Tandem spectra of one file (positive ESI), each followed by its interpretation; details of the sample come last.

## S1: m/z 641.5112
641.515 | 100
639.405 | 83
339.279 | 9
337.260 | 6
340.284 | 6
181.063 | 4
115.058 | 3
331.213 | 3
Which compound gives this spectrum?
Best ion formula, uncertain: C39H70NaO5+. This scan alone may not settle the call. Observed at 530 s.

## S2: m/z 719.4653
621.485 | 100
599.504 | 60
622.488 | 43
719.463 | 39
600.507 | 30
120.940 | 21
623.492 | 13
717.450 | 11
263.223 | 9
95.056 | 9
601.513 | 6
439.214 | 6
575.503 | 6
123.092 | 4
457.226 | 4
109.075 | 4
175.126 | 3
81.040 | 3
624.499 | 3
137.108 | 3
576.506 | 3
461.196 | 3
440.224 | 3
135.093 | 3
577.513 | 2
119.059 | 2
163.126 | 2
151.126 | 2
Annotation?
A weak lead: PA 36:4, C39H69O8P, [M+Na]+. Observed at 550 s.

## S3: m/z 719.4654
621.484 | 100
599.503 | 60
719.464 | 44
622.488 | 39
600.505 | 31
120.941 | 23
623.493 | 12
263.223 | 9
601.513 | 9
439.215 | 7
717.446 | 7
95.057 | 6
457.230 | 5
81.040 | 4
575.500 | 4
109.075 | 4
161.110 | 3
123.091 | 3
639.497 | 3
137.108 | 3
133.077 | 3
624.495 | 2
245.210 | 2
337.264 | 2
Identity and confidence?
A weak lead: PA 36:4, C39H69O8P, [M+Na]+. Confidence 0.51. Observed at 551 s.
Assigned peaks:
- 719.464 = precursor
- 621.484 = C39H66NaO4+ (H3PO4 lost)
- 599.503 = C37H68NaO4+
- 263.223 = C14H31O4+

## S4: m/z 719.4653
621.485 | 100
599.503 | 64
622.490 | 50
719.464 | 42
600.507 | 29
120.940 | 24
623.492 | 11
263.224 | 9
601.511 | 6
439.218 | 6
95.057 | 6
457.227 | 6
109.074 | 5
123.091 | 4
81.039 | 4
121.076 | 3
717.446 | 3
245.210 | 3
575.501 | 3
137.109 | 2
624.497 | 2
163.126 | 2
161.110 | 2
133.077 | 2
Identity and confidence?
A weak lead: PA 36:4, C39H69O8P, [M+Na]+. Confidence 0.51. Observed at 553 s.
Assigned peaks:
- 719.464 = precursor
- 621.485 = C39H66NaO4+ (H3PO4 lost)
- 599.503 = C37H68NaO4+

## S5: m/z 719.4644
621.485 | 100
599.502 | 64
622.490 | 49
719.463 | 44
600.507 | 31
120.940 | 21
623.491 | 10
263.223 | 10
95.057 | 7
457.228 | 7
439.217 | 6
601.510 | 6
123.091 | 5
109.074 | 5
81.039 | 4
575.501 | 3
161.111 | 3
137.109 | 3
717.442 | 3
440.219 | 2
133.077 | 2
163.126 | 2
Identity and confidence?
A weak lead: PA 36:4, C39H69O8P, [M+Na]+. Confidence 0.51. Observed at 554 s.
Assigned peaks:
- 719.463 = precursor
- 621.485 = C39H66NaO4+ (H3PO4 lost)
- 599.502 = C37H68NaO4+
- 263.223 = C14H31O4+

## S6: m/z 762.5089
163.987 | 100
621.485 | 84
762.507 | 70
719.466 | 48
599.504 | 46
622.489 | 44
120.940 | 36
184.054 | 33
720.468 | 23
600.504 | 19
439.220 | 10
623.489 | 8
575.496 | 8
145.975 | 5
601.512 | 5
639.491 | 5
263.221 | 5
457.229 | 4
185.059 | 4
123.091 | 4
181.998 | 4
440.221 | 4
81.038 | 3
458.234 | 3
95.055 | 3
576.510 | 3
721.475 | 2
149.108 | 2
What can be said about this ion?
Likely the lipid PE 36:4 (C41H74NO8P, [M+Na]+). Another ion of the same compound would help confirm this. Confidence 0.84. Observed at 560 s.
Assigned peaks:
- 762.507 = precursor
- 719.466 = C39H69NaO8P+ (C2H5N lost)
- 639.491 = C39H69NaO3P+
- 621.485 = C39H66NaO4+
- 263.221 = C14H31O4+

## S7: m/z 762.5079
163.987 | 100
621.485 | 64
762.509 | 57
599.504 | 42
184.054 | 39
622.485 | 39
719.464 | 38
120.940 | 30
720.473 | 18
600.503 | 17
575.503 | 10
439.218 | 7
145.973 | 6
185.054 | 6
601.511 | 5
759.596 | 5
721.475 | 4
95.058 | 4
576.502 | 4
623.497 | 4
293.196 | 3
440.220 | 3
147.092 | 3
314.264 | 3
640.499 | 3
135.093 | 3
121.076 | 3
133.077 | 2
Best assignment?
Likely the lipid PE 36:4 (C41H74NO8P, [M+Na]+). Another ion of the same compound would help confirm this. Confidence 0.85. Observed at 561 s.
Assigned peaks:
- 762.509 = precursor
- 720.473 = C39H70NaO8P+•
- 719.464 = C39H69NaO8P+ (C2H5N lost)
- 621.485 = C39H66NaO4+

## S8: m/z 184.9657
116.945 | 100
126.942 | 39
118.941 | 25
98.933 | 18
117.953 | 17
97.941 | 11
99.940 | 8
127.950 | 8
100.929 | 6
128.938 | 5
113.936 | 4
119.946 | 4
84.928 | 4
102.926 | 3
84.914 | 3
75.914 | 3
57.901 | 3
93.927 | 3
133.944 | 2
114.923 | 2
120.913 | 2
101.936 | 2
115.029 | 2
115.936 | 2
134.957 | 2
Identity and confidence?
Reads as inorganic or metal-containing ion. Confidence 0.80. Observed at 565 s.

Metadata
Organism: Ramaria sandaracina var. sandaracina
Instrument: impact HD
Material: mushroom fruiting body tissue
Extract: methanol
Setting: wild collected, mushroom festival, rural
Project: Mount Pisgah Mushrooms 2019 Samples
